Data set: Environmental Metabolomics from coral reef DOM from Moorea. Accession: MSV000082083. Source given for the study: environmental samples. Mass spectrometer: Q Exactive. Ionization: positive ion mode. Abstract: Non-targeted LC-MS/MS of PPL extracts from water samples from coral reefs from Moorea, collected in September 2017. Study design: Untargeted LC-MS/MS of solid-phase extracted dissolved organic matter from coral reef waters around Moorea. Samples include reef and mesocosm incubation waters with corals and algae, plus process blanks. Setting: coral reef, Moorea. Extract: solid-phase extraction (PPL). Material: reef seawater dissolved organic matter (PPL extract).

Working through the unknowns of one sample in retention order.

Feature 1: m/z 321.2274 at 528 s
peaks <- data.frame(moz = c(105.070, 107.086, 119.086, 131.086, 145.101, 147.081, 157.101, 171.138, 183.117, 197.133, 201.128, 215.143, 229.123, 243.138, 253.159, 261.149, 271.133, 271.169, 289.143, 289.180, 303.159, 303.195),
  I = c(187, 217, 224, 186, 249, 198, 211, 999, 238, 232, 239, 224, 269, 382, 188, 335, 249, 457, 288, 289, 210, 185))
Best ion formula, uncertain: C16H33O6+. Estimated probability 0.54.
Candidates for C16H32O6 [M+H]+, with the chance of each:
  2-[2-[2-(2-hydroxyethoxy)ethoxy]ethoxy]ethyl octanoate, CCCCCCCC(=O)OCCOCCOCCOCCO 0.12
  CCCCC(CC)C(=O)OCCOCCOCCOCCO 0.08
  other 0.80

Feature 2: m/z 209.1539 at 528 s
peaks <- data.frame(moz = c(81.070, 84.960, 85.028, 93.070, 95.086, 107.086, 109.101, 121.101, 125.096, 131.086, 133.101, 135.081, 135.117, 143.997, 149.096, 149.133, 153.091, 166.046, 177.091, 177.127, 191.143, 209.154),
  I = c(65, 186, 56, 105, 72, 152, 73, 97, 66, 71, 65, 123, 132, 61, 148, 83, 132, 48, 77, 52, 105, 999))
Mass differences fit H2O to 191.143, CH4O to 177.127, C4H8 to 153.091, C2H4O2 to 149.133. Peaks explained: 191.143 C13H19O+, 153.091 C9H13O2+, 149.096 C10H13O+, 135.117 C10H15+, 135.081 C9H11O+, 107.086 C8H11+. Composition C13H21O2+; not identified further. Estimated probability 1.00.

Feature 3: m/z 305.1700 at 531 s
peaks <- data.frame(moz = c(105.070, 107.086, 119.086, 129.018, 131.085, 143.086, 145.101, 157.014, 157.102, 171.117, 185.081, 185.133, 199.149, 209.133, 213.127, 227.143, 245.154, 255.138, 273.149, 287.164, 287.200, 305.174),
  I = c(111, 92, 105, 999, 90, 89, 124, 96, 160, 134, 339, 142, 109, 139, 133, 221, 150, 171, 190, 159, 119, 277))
By mass alone: 171.117 C13H15+, 157.102 C12H13+, 145.101 C11H13+, 129.018 C5H5O4+, 105.070 C8H9+.

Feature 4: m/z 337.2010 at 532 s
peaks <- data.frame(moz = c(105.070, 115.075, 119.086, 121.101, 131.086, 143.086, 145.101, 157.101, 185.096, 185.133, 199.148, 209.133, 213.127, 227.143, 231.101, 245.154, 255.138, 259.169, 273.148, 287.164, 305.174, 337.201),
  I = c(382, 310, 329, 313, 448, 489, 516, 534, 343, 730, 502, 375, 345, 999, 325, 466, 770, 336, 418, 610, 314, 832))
Mass differences fit CH4O to 305.174. Ion C19H29O5+, likely [M+H]+ of C19H28O5; structure open. Estimated probability 0.84.

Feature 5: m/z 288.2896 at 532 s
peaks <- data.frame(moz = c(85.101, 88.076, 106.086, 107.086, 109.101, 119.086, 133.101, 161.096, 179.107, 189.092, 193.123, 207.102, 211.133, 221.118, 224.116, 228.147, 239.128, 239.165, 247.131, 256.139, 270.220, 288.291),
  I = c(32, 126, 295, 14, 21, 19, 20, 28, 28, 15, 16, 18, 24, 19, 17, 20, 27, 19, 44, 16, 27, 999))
Composition C17H38NO2+; not identified further. Estimated probability 0.96.
Candidates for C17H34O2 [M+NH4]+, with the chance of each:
  Methyl hexadecanoate, CCCCCCCCCCCCCCCC(=O)OC 0.30
  FA 17:0, CCCCCCCCCCCCCCCCC(=O)O 0.15
  other 0.55

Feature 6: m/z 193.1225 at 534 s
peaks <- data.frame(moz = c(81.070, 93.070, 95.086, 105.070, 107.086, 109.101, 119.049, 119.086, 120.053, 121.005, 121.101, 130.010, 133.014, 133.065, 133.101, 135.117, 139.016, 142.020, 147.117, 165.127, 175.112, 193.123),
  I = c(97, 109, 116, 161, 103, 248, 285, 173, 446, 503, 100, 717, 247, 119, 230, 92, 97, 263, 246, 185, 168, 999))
Mass differences fit H2O to 175.112, CO to 165.127, CH2O2 to 147.117, C2H4O2 to 133.101. Main product ions: 119.049 C8H7O+, 109.101 C8H13+. Composition C12H17O2+; not identified further. Estimated probability 0.97.

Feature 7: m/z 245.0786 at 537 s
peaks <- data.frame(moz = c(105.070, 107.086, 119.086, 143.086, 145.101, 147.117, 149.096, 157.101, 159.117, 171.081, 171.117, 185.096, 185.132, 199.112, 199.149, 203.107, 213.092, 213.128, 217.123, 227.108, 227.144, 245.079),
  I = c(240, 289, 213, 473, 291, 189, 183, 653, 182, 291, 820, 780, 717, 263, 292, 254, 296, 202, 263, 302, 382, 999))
Peaks explained: 171.081 C12H11O+, 143.086 C11H11+, 107.086 C8H11+, 105.070 C8H9+. Best ion formula, uncertain: C12H14NaO4+.

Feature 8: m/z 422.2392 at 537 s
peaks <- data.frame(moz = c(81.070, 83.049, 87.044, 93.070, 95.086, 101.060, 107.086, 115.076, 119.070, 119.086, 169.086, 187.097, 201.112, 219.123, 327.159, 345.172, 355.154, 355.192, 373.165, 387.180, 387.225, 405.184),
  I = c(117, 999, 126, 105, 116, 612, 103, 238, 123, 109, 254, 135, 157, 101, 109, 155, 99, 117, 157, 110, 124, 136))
Assigned ions: 169.086 C9H13O3+, 101.060 C5H9O2+, 83.049 C5H7O+. Best ion formula, uncertain: C19H36NO9+. Estimated probability 0.56.

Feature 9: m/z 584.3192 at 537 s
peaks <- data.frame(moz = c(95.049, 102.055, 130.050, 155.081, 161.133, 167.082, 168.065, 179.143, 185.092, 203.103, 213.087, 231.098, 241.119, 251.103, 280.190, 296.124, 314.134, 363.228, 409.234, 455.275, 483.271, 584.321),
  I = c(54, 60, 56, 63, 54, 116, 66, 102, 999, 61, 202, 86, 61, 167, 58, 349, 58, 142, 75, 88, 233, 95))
Assigned ions: 483.271 C24H39N2O8+, 363.228 C20H31N2O4+, 296.124 C13H18N3O5+, 251.103 C12H15N2O4+, 213.087 C9H13N2O4+, 185.092 C8H13N2O3+. Best ion formula, uncertain: C28H46N3O10+. Estimated probability 0.64.

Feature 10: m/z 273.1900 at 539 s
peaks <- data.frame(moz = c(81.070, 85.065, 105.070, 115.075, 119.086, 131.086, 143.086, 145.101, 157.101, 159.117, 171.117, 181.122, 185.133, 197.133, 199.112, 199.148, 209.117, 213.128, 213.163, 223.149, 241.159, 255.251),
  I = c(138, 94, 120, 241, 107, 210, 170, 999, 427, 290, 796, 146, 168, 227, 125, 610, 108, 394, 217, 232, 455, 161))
By mass alone: 115.075 C6H11O2+, 85.065 C5H9O+, 81.070 C6H9+.

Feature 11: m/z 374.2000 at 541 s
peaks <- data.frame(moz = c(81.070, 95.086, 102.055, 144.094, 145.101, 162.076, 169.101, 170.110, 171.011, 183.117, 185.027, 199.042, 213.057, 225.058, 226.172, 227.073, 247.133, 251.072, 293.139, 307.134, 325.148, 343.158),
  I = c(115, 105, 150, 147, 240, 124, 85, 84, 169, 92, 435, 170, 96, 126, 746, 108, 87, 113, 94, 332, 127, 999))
Mass differences fit CH5N to 343.158. Best ion formula, uncertain: C18H32NO5S+. Estimated probability 0.53.

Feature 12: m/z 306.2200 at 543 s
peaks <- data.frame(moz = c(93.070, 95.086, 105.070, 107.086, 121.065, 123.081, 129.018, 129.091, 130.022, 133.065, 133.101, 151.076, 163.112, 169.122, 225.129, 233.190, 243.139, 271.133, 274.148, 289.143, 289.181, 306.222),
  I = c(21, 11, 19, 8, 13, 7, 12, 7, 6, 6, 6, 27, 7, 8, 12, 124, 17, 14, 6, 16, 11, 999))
By mass alone: 129.091 C7H13O2+, 107.086 C8H11+, 105.070 C8H9+, 95.086 C7H11+, 93.070 C7H9+.

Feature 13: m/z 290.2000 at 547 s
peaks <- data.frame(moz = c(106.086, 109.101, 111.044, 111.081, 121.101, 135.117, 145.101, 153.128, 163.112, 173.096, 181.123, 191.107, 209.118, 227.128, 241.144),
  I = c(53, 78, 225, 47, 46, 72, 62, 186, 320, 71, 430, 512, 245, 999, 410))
By mass alone: 153.128 C10H17O+, 109.101 C8H13+.

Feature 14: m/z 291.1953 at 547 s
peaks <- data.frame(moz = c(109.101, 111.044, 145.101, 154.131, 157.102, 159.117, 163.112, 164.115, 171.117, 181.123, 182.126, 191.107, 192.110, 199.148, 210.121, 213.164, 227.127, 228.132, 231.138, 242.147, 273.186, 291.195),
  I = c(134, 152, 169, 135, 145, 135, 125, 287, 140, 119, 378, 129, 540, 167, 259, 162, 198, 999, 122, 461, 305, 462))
Mass differences fit H2O to 273.186. Fragment formulas: 273.186 C18H25O2+, 145.101 C11H13+. Ion C18H27O3+, likely [M+H]+ of C18H26O3; structure open. Some main peaks are unassigned, so the spectrum may be mixed.

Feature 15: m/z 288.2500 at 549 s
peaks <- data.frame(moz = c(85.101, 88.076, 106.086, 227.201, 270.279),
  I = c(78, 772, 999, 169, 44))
By mass alone: 88.076 C4H10NO+, 85.101 C6H13+.

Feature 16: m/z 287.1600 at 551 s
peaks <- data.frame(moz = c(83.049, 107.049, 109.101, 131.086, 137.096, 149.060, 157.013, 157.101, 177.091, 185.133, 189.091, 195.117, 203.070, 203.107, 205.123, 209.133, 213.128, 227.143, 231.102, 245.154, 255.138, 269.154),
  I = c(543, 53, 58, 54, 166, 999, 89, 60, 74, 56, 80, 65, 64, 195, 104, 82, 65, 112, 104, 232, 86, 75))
By mass alone: 157.013 C6H5O5+, 137.096 C9H13O+, 131.086 C10H11+, 109.101 C8H13+, 83.049 C5H7O+. Tentative formulas, best first: C13H23N2O5+ (59% of fragment height).

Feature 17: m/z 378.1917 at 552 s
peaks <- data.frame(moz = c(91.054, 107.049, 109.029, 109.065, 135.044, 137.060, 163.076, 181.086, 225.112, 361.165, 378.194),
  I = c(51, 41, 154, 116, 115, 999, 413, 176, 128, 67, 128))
Tentatively Dibenzo-18-crown-6, c1ccc2c(c1)OCCOCCOc1ccccc1OCCOCCO2 (C20H24O6, [M+NH4]+). Estimated probability 0.69.
Candidates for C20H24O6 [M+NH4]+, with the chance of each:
  Dibenzo-18-crown-6, c1ccc2c(c1)OCCOCCOc1ccccc1OCCOCCO2 0.69
  c1ccc2c(c1)OCCOCCOCCOc1ccccc1OCCO2 0.07
  other 0.24

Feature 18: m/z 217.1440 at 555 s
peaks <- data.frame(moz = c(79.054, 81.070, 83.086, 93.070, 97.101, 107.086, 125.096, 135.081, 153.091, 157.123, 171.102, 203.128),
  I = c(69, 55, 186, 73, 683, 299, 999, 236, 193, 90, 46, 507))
Likely Dimethyl azelate, COC(=O)CCCCCCCC(=O)OC (C11H20O4, [M+H]+). Estimated probability 0.71.
Candidates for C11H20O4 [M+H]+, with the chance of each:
  Dimethyl azelate, COC(=O)CCCCCCCC(=O)OC 0.71
  10-Methoxy-10-oxodecanoic acid, COC(=O)CCCCCCCCC(=O)O 0.04
  other 0.25

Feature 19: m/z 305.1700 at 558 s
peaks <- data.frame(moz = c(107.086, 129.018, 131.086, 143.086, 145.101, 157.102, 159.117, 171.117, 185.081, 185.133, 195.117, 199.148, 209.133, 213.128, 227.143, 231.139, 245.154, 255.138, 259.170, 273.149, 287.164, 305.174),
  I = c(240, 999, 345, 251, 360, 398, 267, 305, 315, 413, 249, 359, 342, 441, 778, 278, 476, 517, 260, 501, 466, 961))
By mass alone: 171.117 C13H15+, 157.102 C12H13+, 145.101 C11H13+, 131.086 C10H11+, 129.018 C5H5O4+.

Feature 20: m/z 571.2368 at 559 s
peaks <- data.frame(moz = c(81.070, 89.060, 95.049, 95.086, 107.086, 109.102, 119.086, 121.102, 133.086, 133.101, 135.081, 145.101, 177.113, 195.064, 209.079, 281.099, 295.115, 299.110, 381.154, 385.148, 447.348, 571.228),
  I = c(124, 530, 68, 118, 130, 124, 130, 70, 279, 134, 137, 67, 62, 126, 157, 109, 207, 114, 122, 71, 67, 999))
By mass alone: 135.081 C9H11O+, 133.101 C10H13+, 133.086 C6H13O3+, 119.086 C9H11+, 89.060 C4H9O2+. Tentative formulas, best first: C25H40NaO13+ (92% of fragment height).

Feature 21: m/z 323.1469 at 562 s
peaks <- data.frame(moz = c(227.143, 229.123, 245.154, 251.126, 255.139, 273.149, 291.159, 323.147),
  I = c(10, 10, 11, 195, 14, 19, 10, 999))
Best ion formula, uncertain: C15H24NaO6+. Estimated probability 0.69.

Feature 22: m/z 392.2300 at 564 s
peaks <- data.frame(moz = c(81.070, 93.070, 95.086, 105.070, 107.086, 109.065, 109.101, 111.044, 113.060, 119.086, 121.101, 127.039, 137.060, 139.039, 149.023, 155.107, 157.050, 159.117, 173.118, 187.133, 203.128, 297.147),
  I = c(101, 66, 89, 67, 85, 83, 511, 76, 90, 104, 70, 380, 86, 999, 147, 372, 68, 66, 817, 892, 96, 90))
Ion C18H34NO8+, likely [M+NH4]+ of C18H30O8; structure open. Estimated probability 0.88.
